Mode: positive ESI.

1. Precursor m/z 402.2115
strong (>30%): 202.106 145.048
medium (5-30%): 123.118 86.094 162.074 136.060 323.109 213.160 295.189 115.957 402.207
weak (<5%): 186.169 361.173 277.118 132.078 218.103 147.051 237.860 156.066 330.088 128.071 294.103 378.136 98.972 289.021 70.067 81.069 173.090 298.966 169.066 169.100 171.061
Likely formula C19H31NO8 ([M+H]+, ion C19H32NO8+). Likely class: Carboxylic acids and derivatives. This scan alone may not settle the call. Estimated probability 0.89. RT 2.2 min.
Peak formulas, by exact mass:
402.207 C19H32NO8+ (precursor)
295.189 C17H27O4+
218.103 C9H16NO5+
202.106 C9H16NO4+
162.074 C6H12NO4+
145.048 C6H9O4+
136.060 C4H10NO4+
Ranked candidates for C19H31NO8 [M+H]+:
CC1(C)CC(OC(=O)CCC(=O)O)CC(C)(C)N1CCOC(=O)CCC(=O)O (in silico), p=18%
other, p=82%

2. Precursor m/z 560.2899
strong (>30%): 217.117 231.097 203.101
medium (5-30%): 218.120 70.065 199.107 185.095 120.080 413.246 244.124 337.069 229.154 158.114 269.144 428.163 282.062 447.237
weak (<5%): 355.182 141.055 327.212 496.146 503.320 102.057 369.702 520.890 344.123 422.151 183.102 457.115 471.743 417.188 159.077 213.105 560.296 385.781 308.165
Likely formula C24H41N5O10 ([M+H]+, ion C24H42N5O10+). Likely class: Polypeptides. Estimated probability 0.87. RT 2.3 min.
Peak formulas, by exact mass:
560.296 C24H42N5O10+ (precursor)
428.163 C18H26N3O9+
422.151 C14H24N5O10+
413.246 C17H37N2O9+
355.182 C12H27N4O8+
327.212 C13H31N2O7+
269.144 C8H21N4O6+
244.124 C5H18N5O6+
231.097 C9H15N2O5+
229.154 C11H21N2O3+
217.117 C9H17N2O4+
203.101 C8H15N2O4+
199.107 C9H15N2O3+
185.095 C13H13O+
141.055 C7H9O3+
120.080 C8H10N+
70.065 C4H8N+
Ranked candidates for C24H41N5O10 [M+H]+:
CCC(C)C(NC(=O)C(CCC(=O)O)NC(=O)C(N)C(C)O)C(=O)N1CCCC1C(=O)NC(C(=O)O)C(C)O (in silico), p=10%
CC(C)CC(NC(=O)C(CCC(=O)O)NC(=O)C(N)C(C)O)C(=O)N1CCCC1C(=O)NC(C(=O)O)C(C)O (in silico), p=5%
other, p=85%

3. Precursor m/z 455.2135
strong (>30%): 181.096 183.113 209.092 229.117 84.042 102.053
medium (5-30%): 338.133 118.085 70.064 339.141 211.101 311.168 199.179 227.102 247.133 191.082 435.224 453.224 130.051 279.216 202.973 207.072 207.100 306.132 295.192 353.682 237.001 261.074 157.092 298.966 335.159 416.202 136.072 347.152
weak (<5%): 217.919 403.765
Likely formula C20H30N4O8 ([M+H]+, ion C20H31N4O8+). Estimated probability 0.82. RT 2.4 min.
Peak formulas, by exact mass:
416.202 C18H30N3O8+ (C2HN lost)
338.133 C15H20N3O6+
335.159 C17H23N2O5+
306.132 C16H20NO5+
295.192 C18H23N4+
261.074 C14H13O5+
247.133 C15H19O3+
229.117 C10H17N2O4+
227.102 C10H15N2O4+
209.092 C10H13N2O3+
207.072 C5H11N4O5+
199.179 C11H23N2O+
191.082 C10H11N2O2+
183.113 C9H15N2O2+
181.096 C9H13N2O2+
136.072 C3H10N3O3+
118.085 C5H12NO2+
Ranked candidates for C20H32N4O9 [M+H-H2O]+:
CC(C)C(NC(=O)C(CCC(=O)O)NC(=O)C1CCCN1C(=O)C(N)CCC(=O)O)C(=O)O (in silico), p=10%
other, p=90%

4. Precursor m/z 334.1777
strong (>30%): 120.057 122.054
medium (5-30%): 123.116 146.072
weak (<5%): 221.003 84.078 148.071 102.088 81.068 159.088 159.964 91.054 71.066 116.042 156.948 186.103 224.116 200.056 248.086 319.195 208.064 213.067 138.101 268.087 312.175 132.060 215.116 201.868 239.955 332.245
Likely formula C16H28ClNO4 ([M+H]+, ion C16H29ClNO4+). This scan alone may not settle the call. Estimated probability 0.71. RT 2.6 min.
Peak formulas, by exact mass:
146.072 C7H13ClN+
123.116 C9H15+
120.057 C5H11ClN+
Ranked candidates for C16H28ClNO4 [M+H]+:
CC1(C)CC(OC(=O)CCCC(=O)O)CC(C)(C)N1CCCl (in silico), p=10%
other, p=90%

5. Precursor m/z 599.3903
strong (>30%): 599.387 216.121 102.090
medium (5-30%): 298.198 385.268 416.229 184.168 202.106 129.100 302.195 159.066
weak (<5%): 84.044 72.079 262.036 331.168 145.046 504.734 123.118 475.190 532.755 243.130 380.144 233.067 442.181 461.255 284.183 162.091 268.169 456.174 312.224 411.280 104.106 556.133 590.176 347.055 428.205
Fragments with one fitting formula: 104.106 C5H14NO+, 84.044 C4H6NO+. RT 2.7 min.

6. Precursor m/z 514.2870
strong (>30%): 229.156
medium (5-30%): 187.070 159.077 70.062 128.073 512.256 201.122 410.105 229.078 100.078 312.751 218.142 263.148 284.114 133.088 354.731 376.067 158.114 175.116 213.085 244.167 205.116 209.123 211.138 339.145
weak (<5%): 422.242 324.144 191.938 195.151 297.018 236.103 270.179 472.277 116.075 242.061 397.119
Likely formula C23H39N5O8 ([M+H]+, ion C23H40N5O8+). This scan alone may not settle the call. Estimated probability 0.88. RT 2.7 min.
Peak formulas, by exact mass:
472.277 C21H38N5O7+ (C2H2O lost)
324.144 C16H22NO6+
270.179 C13H24N3O3+
236.103 C11H14N3O3+
229.156 C14H19N3+•
211.138 C6H19N4O4+
209.123 C6H17N4O4+
201.122 C9H17N2O3+
159.077 C6H11N2O3+

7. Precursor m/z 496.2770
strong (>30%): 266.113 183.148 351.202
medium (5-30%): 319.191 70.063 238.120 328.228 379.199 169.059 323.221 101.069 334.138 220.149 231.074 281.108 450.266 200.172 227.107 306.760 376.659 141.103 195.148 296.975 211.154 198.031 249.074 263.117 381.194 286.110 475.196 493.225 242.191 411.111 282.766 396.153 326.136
Likely formula C23H37N5O7 ([M+H]+, ion C23H38N5O7+). Likely class: Polypeptides. This scan alone may not settle the call. Estimated probability 0.91. RT 2.9 min.
Peak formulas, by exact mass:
450.266 C22H36N5O5+ (CH2O2 lost)
396.153 C16H22N5O7+
351.202 C17H27N4O4+
334.138 C16H20N3O5+
328.228 C21H30NO2+
281.108 C8H17N4O7+
266.113 C12H16N3O4+
263.117 C17H15N2O+
249.074 C13H13O5+
242.191 C17H24N+
227.107 C15H15O2+
211.154 C10H19N4O+
195.148 C11H19N2O+
183.148 C10H19N2O+
Ranked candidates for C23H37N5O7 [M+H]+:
CCC(C)C(NC(=O)C1CCCN1C(=O)CNC(=O)C1CCC(=O)N1)C(=O)NC(C(=O)O)C(C)C (in silico), p=13%
CC(C)CC(NC(=O)C1CCCN1C(=O)CNC(=O)C1CCC(=O)N1)C(=O)NC(C(=O)O)C(C)C (in silico), p=3%
other, p=84%

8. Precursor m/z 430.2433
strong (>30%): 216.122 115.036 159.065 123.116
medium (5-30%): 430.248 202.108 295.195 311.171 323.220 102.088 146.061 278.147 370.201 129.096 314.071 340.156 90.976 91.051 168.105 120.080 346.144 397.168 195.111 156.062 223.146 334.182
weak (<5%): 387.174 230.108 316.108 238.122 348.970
Likely COC(=O)CCC(=O)OCCN1C(C)(C)CC(OC(=O)CCC(=O)OC)CC1(C)C (C21H35NO8, [M+H]+). This scan alone may not settle the call. Estimated probability 0.73. RT 3.0 min.
Peak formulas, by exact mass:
323.220 C19H31O4+
311.171 C13H27O8+
223.146 C17H19+
216.122 C10H18NO4+
202.108 C9H16NO4+
159.065 C7H11O4+ (piece *CCOC(=O)CCC(=O)OC)
123.116 C9H15+
120.080 C8H10N+
Ranked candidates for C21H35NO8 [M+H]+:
COC(=O)CCC(=O)OCCN1C(C)(C)CC(OC(=O)CCC(=O)OC)CC1(C)C, p=73%
other, p=27%

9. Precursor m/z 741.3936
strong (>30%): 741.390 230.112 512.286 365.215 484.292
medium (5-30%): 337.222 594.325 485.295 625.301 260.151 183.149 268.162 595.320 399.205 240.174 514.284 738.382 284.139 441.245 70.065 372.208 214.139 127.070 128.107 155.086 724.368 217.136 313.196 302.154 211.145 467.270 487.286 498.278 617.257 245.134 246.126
[M+H]+ of C36H52N8O9; a weak lead is CCC(C)C(NC(=O)C1CCCN1C(=O)CNC(=O)C1CCCN1C(=O)C(N)Cc1ccccc1)C(=O)N1CCCC1C(=O)NC(CC(N)=O)C(=O)O or something close to it. Estimated probability 0.59. RT 3.1 min.
Peak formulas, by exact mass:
741.390 C36H53N8O9+ (precursor)
724.368 C36H50N7O9+ (NH3 lost)
284.139 C16H18N3O2+
246.126 C18H16N+
245.134 C8H17N6O3+
240.174 C17H22N+
230.112 C9H16N3O4+
183.149 C10H19N2O+
155.086 C12H11+
128.107 C7H14NO+
70.065 C4H8N+
Ranked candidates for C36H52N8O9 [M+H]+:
CCC(C)C(NC(=O)C1CCCN1C(=O)CNC(=O)C1CCCN1C(=O)C(N)Cc1ccccc1)C(=O)N1CCCC1C(=O)NC(CC(N)=O)C(=O)O, p=59%
CC(C)CC(NC(=O)C1CCCN1C(=O)CNC(=O)C1CCCN1C(=O)C(N)Cc1ccccc1)C(=O)N1CCCC1C(=O)NC(CC(N)=O)C(=O)O (in silico), p=3%
other, p=38%

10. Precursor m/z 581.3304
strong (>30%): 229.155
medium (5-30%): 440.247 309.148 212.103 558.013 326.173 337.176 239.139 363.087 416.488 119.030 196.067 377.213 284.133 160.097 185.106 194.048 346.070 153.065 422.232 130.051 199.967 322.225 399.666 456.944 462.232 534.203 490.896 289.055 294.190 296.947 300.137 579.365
Best ion formula, uncertain: C27H45N6O8+. This scan alone may not settle the call. Estimated probability 0.80. RT 3.4 min.
Peak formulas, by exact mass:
462.232 C22H32N5O6+
440.247 C20H34N5O6+
337.176 C17H25N2O5+
326.173 C20H24NO3+
322.225 C21H28N3+
309.148 C20H21O3+
289.055 C12H9N4O5+
239.139 C12H19N2O3+
229.155 C11H21N2O3+
212.103 C9H14N3O3+
185.106 C12H13N2+
160.097 C7H14NO3+
153.065 C7H9N2O2+

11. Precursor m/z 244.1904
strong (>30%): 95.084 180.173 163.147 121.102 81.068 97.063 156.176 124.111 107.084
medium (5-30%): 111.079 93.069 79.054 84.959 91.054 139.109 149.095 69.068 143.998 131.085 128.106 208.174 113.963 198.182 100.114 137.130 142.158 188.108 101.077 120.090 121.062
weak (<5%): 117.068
Likely formula C13H25NO3 ([M+H]+, ion C13H26NO3+). Estimated probability 0.97. RT 4.5 min.
Peak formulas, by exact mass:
180.173 C12H22N+ (CH2O2 + H2O lost)
163.147 C12H19+ (CH7NO3 lost)
149.095 C10H13O+ (C3H13NO2 lost)
142.158 C9H20N+
131.085 C10H11+
128.106 C7H14NO+
124.111 C8H14N+
121.102 C9H13+
111.079 C7H11O+
107.084 C8H11+
97.063 C6H9O+
93.069 C7H9+
91.054 C7H7+
79.054 C6H7+

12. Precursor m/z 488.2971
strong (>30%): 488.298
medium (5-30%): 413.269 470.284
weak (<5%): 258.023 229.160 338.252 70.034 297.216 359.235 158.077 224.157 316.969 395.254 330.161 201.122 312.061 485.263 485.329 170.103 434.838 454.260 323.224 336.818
[M+Na]+ of C26H43NO6; probably glycocholic acid, CC(CCC(=O)NCC(=O)O)C1CCC2C3C(O)CC4CC(O)CCC4(C)C3CC(O)C12C or a near isomer. Likely class: Steroids and steroid derivatives. Estimated probability 0.77. RT 4.6 min.
Peak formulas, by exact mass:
488.298 C26H43NNaO6+ (precursor)
470.284 C26H41NNaO5+ (H2O lost)
413.269 C26H37O4+ (H6NNaO2 lost)
338.252 C16H36NO6+
297.216 C19H30NaO+
229.160 C16H21O+

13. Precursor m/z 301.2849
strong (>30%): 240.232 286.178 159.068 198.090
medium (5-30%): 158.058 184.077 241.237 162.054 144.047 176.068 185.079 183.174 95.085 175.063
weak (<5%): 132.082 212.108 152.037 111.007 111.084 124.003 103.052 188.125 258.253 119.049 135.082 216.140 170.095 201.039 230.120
[M+H]+ of C17H36N2O2; a weak lead is lauramidopropyl dimethylamine oxide, CCCCCCCCCCCC(=O)NCCC[N+](C)(C)[O-] or something close to it. Much of the strong signal is not assigned to this ion. RT 5.1 min.

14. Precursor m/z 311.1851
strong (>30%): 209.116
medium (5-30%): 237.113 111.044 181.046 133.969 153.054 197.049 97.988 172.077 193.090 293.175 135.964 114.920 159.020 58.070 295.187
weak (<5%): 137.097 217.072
Best ion formula, uncertain: C17H27O5+. Estimated probability 0.78. RT 5.5 min.
Peak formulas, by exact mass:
293.175 C17H25O4+ (H2O lost)
237.113 C13H17O4+ (C4H10O lost)
209.116 C12H17O3+
153.054 C8H9O3+
137.097 C9H13O+
111.044 C6H7O2+

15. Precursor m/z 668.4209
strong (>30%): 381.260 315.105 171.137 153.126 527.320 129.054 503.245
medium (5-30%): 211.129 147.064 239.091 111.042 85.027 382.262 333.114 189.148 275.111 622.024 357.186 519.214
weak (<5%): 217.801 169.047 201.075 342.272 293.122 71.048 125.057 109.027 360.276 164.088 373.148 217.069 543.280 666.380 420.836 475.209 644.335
Likely formula C32H58O13 ([M+NH4]+, ion C32H62NO13+). Estimated probability 0.87. RT 6.8 min.
Peak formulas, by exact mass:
357.186 C25H25O2+
315.105 C14H19O8+
293.122 C12H21O8+
275.111 C12H19O7+
239.091 C12H15O5+
201.075 C9H13O5+
189.148 C10H21O3+
171.137 C10H19O2+
153.126 C10H17O+
147.064 C6H11O4+
129.054 C6H9O3+
85.027 C4H5O2+
71.048 C4H7O+
Ranked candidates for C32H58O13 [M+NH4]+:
Rha-Rha-C10-C10, CCCCCCCC(CC(=O)O)OC(=O)CC(CCCCCCC)OC1OC(C)C(O)C(O)C1OC1OC(C)C(O)C(O)C1O, p=47%
CCCCCCCC(CC(=O)O)OC(=O)CC(CCCCCCC)OC1OC(C)C(O)C(OC2OC(C)C(O)C(O)C2O)C1O, p=12%
other, p=41%

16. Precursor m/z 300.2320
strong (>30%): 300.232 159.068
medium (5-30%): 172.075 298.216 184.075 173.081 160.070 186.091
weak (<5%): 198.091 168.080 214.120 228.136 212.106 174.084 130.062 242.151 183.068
Tentative formulas, best first: C20H30NO+, score 0.88. Top candidate: [M+H]+ of C20H29NO. Under C20H30NO+: assigned ions: 186.091 C12H12NO+, 172.075 C11H10NO+. RT 6.9 min.

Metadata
Sample origin: Pseudomonas aeruginosa
Acquired on: impact
This injection: strain: PAO1; medium: SCFM1; time: 72 h
Study: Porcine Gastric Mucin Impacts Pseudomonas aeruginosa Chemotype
Keywords: mucin, porcine gastric mucin, artificial sputum medium, ASM
Accession: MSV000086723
